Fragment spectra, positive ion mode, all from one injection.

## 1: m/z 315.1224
105.034=12 (C7H5O+ benzoyl)
149.059=100 (C9H9O2+ (piece *CCOC(=O)c1ccccc1))
150.062=11
Result: Likely Diethylene glycol dibenzoate, O=C(OCCOCCOC(=O)c1ccccc1)c1ccccc1 (C18H18O5, [M+H]+). Confidence 0.84. RT 0.6 min.
Candidates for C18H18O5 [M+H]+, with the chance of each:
- Diethylene glycol dibenzoate, O=C(OCCOCCOC(=O)c1ccccc1)c1ccccc1 (0.84)
- none of these (0.16)

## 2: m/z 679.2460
126.056=8 (C6H8NO2+)
137.060=7
138.059=7 (C4H12NO2S+)
204.082=6
225.104=6
330.127=6
337.104=71
338.111=14
365.137=100
366.137=27
367.151=10
373.192=8
528.018=6
623.273=6
Result: Tentative composition C35H35N8O5S+. Confidence 0.60. RT 0.6 min.
Candidates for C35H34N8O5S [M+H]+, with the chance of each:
- [C-]#[N+]C(=Cc1cc2c(s1)-c1ccc(N(C)CCOC(=O)NCc3ccc(COc4nc(N)nc5nc[nH]c45)cc3)cc1C2(C)C)C(=O)OC (0.32)
- COC(=O)C(C#N)=Cc1cc2c(s1)-c1ccc(N(C)CCOC(=O)NCc3ccc(COc4nc(N)nc5nc[nH]c45)cc3)cc1C2(C)C (0.10)
- none of these (0.58)

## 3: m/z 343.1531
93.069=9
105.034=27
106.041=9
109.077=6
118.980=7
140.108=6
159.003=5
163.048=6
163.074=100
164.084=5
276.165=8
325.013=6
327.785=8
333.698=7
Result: Ion formula C20H23O5+; adduct and structure open. A better scan would help confirm this. Much of the strong signal is not assigned to this ion. RT 0.6 min.

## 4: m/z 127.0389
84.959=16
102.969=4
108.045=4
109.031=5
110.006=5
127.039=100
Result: Tentative composition C6H7O3+. RT 0.7 min.

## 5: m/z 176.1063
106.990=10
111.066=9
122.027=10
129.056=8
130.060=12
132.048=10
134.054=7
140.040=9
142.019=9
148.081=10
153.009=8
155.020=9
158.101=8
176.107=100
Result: Tentative composition C11H14NO+. A better scan would help confirm this. RT 0.7 min.

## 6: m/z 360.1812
83.085=17 (C6H11+)
105.032=10
149.060=10 (C9H9O2+)
163.076=100 (C10H11O2+)
164.080=8
202.039=6
213.151=11
252.047=8
284.128=6 (C17H18NO3+)
292.020=6
293.014=6
309.951=6
321.999=6
358.183=7
Result: Tentative composition C20H26NO5+. Confidence 0.80. RT 0.8 min.
Candidates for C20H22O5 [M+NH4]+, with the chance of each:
- Di(propylene glycol) dibenzoate, CC(COCC(C)OC(=O)c1ccccc1)OC(=O)c1ccccc1 (0.23)
- none of these (0.77)

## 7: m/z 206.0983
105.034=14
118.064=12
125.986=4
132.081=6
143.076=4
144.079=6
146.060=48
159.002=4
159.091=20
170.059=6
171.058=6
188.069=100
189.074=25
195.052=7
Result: Tentative composition C15H12N+. May be an in-source fragment. Much of the strong signal is not assigned to this ion. RT 1.0 min.

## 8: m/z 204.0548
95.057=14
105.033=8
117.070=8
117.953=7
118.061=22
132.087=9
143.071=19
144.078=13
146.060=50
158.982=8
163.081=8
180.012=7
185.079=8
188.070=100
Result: Probably not a sample metabolite as such: calcium adduct ion, CaC6H14NO4+. Confidence 0.66. RT 1.0 min.

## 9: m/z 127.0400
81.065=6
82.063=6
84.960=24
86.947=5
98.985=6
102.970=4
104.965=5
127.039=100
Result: Tentative composition C6H7O3+. A better scan would help confirm this. RT 1.4 min.

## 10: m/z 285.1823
81.074=5
117.998=6
128.072=5
142.060=5
142.122=100 (C8H16NO+)
143.132=5
158.066=8
165.167=6
200.141=5
211.093=7
245.958=6
263.069=5
264.995=5
277.082=8
Result: Likely formula C14H24N2O4 ([M+H]+, ion C14H25N2O4+). A better scan would help confirm this. Confidence 0.80. RT 1.4 min.

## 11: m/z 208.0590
105.033=6 (C7H5O+)
125.097=3
125.985=7
162.054=100 (C9H8NO2+)
163.055=5
186.001=4
190.049=19 (C10H8NO3+)
195.039=4
208.062=19 (C10H10NO4+ precursor)
Result: Likely formula C10H9NO4 ([M+H]+, ion C10H10NO4+). A better scan would help confirm this. Confidence 0.82. RT 1.5 min.

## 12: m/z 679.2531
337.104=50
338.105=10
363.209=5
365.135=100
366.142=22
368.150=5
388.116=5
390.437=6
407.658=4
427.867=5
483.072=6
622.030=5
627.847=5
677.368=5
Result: Tentative formulas, best first: C38H40NaO10+ (64% of fragment height). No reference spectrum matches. RT 1.6 min.

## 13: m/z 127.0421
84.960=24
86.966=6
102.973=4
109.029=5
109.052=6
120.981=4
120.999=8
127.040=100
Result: Likely inorganic or metal-containing ion. Confidence 0.80. RT 1.6 min.

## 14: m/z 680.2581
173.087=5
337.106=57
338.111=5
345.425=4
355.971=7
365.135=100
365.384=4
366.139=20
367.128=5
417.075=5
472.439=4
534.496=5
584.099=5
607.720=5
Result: Tentative formulas, best first: C32H42NO15+ (67% of fragment height). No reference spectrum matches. RT 1.7 min.

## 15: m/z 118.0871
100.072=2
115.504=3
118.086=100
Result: Tentative composition C5H12NO2+. May be an in-source fragment. RT 1.9 min.

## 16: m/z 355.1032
117.024=8
163.039=100 (C9H7O3+)
166.010=9
174.009=9
175.113=10 (C12H15O+)
220.019=9
293.136=8
318.088=9
330.990=8
332.123=10
333.043=9
335.062=9
345.153=9
348.992=9
Result: Likely formula C16H18O9 ([M+H]+, ion C16H19O9+). Confidence 0.79. RT 1.9 min.
Candidates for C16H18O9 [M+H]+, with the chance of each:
- Chlorogenic Acid, O=C(C=Cc1ccc(O)c(O)c1)OC1CC(O)(C(=O)O)CC(O)C1O (0.10)
- O=COC1(O)CC(O)C(O)C(OC(=O)C=Cc2ccc(O)c(O)c2)C1 (0.06)
- none of these (0.84)

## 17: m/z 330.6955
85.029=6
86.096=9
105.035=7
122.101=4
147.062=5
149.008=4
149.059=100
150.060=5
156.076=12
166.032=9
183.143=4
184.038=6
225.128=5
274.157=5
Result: By mass alone: 86.096 C5H12N+, 85.029 C4H5O2+. No formula scored well. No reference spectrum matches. RT 2.0 min.

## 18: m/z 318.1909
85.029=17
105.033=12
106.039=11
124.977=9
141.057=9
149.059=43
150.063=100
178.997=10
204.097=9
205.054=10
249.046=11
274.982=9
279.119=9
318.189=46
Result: Ion formula C15H28NO6+; adduct and structure open. A better scan would help confirm this. Much of the strong signal is not assigned to this ion. RT 2.1 min.

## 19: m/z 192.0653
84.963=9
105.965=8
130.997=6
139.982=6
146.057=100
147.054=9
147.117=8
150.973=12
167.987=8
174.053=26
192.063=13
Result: Tentative composition C10H10NO3+. RT 2.1 min.

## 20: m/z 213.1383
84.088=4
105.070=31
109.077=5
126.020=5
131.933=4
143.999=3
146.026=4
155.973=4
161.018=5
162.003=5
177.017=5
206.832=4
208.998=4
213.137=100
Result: By mass alone: 105.070 C8H9+. No formula scored well. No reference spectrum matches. RT 2.1 min.

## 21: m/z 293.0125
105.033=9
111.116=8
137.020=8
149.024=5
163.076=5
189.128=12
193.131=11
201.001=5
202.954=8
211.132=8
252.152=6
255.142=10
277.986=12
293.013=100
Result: Tentative composition C9H10N4NaO2S2+. A better scan would help confirm this. RT 2.2 min.

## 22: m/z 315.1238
105.034=11 (C7H5O+ benzoyl)
149.059=100 (C9H9O2+ (piece *CCOC(=O)c1ccccc1))
150.062=11
Result: Likely Diethylene glycol dibenzoate, O=C(OCCOCCOC(=O)c1ccccc1)c1ccccc1 (C18H18O5, [M+H]+). Confidence 0.84. RT 2.3 min.
Candidates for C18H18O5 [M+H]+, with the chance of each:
- Diethylene glycol dibenzoate, O=C(OCCOCCOC(=O)c1ccccc1)c1ccccc1 (0.84)
- none of these (0.16)

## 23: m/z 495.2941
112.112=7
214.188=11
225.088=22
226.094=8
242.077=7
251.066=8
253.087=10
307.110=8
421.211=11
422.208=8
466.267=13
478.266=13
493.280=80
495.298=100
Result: Tentative composition C28H39N4O4+. A better scan would help confirm this. RT 2.3 min.

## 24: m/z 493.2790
112.111=6
120.055=8 (C6H6N3+)
129.140=7
155.118=17 (C8H15N2O+)
240.173=5
251.071=8 (C16H11O3+)
265.087=20 (C17H13O3+)
330.028=5
354.978=5
405.215=6 (C25H29N2O3+)
407.057=6
427.173=6
464.260=7
493.279=100 (C28H37N4O4+ precursor)
Result: Tentative composition C28H37N4O4+. A better scan would help confirm this. Confidence 0.59. RT 2.4 min.
Candidates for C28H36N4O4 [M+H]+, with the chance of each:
- O=C1C2c3cc(ccc3OC2c2ccc(O)cc2)C2CC(O)=NCCCN1CCCCNCCCN2 (0.23)
- O=C1CC2NCCCNCCCCN(CCCN1)C(=O)C1c3c(cccc32)OC1c1ccc(O)cc1 (0.07)
- O=C1CC2NCCCNCCCCN(CCCN1)C(=O)C=Cc1ccc(O)c(c1)Oc1ccc2cc1 (0.03)
- none of these (0.67)

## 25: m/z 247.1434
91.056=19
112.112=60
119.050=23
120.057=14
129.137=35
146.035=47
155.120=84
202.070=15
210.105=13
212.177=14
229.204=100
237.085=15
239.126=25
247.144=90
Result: Tentative composition C14H19N2O2+. A better scan would help confirm this. Much of the strong signal is not assigned to this ion. RT 2.4 min.

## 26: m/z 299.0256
93.035=16 (C6H5O+)
116.028=14 (C3H6N3S+)
120.037=12
121.050=15 (C5H5N4+)
136.039=16 (C7H6NO2+)
142.123=12
147.119=15
148.051=24 (C7H6N3O+)
173.059=11
184.007=100 (C7H6NO3S+)
194.014=11
219.124=12
297.127=17
299.025=78 (C10H11N4O3S2+ precursor)
Result: Tentative composition C10H11N4O3S2+. Confidence 0.56. RT 2.5 min.

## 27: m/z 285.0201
92.047=6
108.044=28 (C6H6NO+)
130.019=10
156.012=100 (C6H6NO2S+)
156.981=5
157.004=6
157.022=10
185.093=5
199.107=5
199.169=5
249.028=6
262.954=5
264.062=5
285.018=21 (C10H10ClN4O2S+ precursor)
Result: Tentatively Sulfachloropyridazine, Nc1ccc(S(=O)(=O)Nc2ccc(Cl)nn2)cc1 (C10H9ClN4O2S, [M+H]+). Confidence 0.56. RT 2.5 min.
Candidates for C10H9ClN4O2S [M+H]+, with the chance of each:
- Sulfachloropyridazine, Nc1ccc(S(=O)(=O)Nc2ccc(Cl)nn2)cc1 (0.56)
- Sulfaclozine, Nc1ccc(S(=O)(=O)Nc2cncc(Cl)n2)cc1 (0.37)
- sulfachlorpyrazine, Nc1ccc(S(=O)(=O)Nc2cnc(Cl)cn2)cc1 (0.03)
- none of these (0.04)

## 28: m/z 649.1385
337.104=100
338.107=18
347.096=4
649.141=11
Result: Tentative composition C27H30NaO17+. A better scan would help confirm this. Confidence 0.83. RT 2.5 min.

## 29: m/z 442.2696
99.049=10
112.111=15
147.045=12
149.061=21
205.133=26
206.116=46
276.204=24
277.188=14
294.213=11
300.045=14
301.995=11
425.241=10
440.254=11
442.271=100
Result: Tentative composition C25H36N3O4+. A better scan would help confirm this. RT 2.6 min.

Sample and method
Organism: Homo sapiens
Mass spectrometer: impact
Study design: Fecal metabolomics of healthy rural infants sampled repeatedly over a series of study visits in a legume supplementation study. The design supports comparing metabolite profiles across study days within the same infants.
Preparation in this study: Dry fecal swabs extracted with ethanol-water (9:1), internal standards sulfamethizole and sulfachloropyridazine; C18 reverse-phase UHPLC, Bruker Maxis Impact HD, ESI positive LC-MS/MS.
Sample: time: day 6; extract: ethanol-water (9:1); material: feces; method: C18 reverse phase, ESI positive, Maxis Impact HD; clinical group: healthy
Study: Malawi Legume Study
Accession: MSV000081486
